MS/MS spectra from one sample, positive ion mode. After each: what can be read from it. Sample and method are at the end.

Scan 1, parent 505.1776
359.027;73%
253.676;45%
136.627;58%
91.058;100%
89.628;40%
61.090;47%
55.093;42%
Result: Likely siloxane background ion. This scan alone may not settle the call. (p = 0.93). Elutes at 4.6 min.

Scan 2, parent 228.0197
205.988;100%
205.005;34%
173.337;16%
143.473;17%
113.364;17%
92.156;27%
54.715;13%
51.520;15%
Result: Likely inorganic or metal-containing ion. This scan alone may not settle the call. (p = 0.78) The spectrum may be mixed. Elutes at 4.6 min.

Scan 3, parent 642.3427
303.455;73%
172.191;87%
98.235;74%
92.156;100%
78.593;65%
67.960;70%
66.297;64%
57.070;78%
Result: Best ion formula, uncertain: C39H48NO7+. This scan alone may not settle the call. Much of the strong signal is not assigned to this ion. Elutes at 4.5 min.

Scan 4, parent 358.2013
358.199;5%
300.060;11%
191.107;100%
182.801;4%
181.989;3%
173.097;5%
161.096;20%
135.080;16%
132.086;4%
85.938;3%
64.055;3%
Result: [M+NH4]+ of C21H24O4, probably Bisphenol A diglycidyl ether, CC(C)(c1ccc(OCC2CO2)cc1)c1ccc(OCC2CO2)cc1. Likely class: Benzene and substituted derivatives. (p = 0.88). Elutes at 4.6 min.
Structure candidates for C21H24O4 [M+NH4]+, most likely first: Bisphenol A diglycidyl ether, CC(C)(c1ccc(OCC2CO2)cc1)c1ccc(OCC2CO2)cc1: 88%; other: 12%
Peaks: 135.080 = C9H11O+; 161.096 = C11H13O+; 173.097 = C12H13O+; 191.107 = C12H15O2+; 358.199 = C21H28NO4+ (precursor)

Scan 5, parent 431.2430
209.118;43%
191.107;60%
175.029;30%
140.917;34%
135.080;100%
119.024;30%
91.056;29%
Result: Ion C25H35O6+, likely [M+H]+ of C25H34O6; structure open. Likely class: Benzene and substituted derivatives. (p = 0.73). Elutes at 4.6 min.
Peaks: 135.080 = C9H11O+; 191.107 = C12H15O2+; 209.118 = C12H17O3+

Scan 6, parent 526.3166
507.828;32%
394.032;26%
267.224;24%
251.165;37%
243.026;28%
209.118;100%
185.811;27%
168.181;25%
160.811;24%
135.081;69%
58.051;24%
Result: Ion formula C31H44NO6+; adduct and structure open. This scan alone may not settle the call. Much of the strong signal is not assigned to this ion. Elutes at 4.6 min.

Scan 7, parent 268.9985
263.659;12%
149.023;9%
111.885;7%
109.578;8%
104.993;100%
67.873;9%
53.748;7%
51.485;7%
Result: Likely salt cluster ion: C6H9O6Na4+. This scan alone may not settle the call. (p = 0.95). Elutes at 4.6 min.

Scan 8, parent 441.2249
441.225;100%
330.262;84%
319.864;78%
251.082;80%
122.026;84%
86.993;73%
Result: Ion formula C24H34NaO6+; adduct and structure open. Another ion of the same compound would help confirm this. Much of the strong signal is not assigned to this ion. Elutes at 4.6 min.

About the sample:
Organism or sample type: Homo sapiens
Mass spectrometer: Thermo Scientific Q Exactive Orbitrap
Study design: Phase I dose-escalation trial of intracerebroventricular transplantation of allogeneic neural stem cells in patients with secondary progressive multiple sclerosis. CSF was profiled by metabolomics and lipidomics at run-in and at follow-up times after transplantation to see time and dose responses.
Material: cerebrospinal fluid
Clinical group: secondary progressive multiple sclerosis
Time: 1 month after transplantation
Method: lipidomics positive mode
Treatment: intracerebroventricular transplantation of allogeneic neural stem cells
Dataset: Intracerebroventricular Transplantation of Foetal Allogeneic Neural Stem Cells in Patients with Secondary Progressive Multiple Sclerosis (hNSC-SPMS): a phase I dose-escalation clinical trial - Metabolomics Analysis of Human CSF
